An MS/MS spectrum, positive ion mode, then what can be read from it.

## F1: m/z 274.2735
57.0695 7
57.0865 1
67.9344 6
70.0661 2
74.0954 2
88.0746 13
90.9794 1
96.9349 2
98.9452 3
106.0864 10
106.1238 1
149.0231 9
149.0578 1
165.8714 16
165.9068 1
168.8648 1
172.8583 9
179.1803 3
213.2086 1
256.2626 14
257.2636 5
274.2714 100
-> Neutral losses: H2O to 256.2626. Small ions: 106.0864 C4H12NO2+, 57.0695 C4H9+. No formula scored well. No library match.

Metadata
Source: Homo sapiens
Instrument: 6545 Q-TOF LC/MS
Study: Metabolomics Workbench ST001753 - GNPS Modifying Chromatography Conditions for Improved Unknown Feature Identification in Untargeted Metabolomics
